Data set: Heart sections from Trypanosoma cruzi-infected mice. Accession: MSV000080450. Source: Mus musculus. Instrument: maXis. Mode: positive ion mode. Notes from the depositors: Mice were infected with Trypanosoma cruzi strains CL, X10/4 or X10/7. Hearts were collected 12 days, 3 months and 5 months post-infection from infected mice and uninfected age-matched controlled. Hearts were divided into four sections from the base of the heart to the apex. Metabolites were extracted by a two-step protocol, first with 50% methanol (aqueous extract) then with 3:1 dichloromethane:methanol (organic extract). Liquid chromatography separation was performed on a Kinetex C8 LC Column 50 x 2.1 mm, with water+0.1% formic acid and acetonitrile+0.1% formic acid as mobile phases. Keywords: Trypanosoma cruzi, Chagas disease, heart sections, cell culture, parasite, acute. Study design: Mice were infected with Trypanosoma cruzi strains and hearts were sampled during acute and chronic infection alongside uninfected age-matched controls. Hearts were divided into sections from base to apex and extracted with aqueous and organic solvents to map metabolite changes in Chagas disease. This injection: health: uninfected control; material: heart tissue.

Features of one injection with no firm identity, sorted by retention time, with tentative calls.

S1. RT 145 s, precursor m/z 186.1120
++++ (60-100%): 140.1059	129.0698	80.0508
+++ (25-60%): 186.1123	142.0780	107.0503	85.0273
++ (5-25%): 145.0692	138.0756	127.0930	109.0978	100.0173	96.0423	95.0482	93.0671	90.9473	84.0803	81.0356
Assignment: Precursor loses CH2O2 to 140.1059, C3H9NO2 to 95.0482. Fragments: 140.1059 C8H14NO+, 107.0503 C7H7O+, 95.0482 C6H7O+, 85.0273 C4H5O2+, 84.0803 C5H10N+, 80.0508 C5H6N+. C9H16NO3+; most likely C9H15NO3 as [M+H]+. No structure assigned.

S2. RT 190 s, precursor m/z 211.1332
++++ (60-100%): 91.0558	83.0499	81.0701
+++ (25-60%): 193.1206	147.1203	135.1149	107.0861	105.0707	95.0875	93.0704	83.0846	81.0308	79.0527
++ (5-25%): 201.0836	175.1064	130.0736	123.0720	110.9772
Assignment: Fragment formulas: 107.0861 C8H11+, 105.0707 C8H9+, 93.0704 C7H9+, 83.0846 C6H11+, 83.0499 C5H7O+, 81.0701 C6H9+. Ion formula C12H19O3+; adduct and structure open. Some main peaks are unassigned, so the spectrum may be mixed.

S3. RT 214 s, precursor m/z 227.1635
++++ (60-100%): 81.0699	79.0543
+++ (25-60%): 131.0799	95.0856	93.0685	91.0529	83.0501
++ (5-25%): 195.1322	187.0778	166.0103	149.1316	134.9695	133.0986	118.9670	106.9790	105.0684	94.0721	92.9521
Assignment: Peaks explained: 91.0529 C7H7+, 83.0501 C5H7O+, 81.0699 C6H9+, 79.0543 C6H7+. C13H23O3+; most likely C13H22O3 as [M+H]+. No structure assigned.

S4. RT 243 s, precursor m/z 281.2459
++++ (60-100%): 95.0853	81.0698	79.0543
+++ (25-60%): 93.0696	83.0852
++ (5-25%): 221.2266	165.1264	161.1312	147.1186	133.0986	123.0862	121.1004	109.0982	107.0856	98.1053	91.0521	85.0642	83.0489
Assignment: Peaks explained: 107.0856 C8H11+, 95.0853 C7H11+, 93.0696 C7H9+, 83.0852 C6H11+, 81.0698 C6H9+, 79.0543 C6H7+. Best ion formula, uncertain: C18H33O2+.

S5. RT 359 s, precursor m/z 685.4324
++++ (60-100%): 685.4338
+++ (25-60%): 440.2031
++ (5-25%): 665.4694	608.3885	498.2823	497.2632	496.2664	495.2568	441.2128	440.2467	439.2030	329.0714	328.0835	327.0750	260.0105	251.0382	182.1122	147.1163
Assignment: Best ion formula, uncertain: C42H63NaO4P+. Another ion of the same compound would help confirm this.
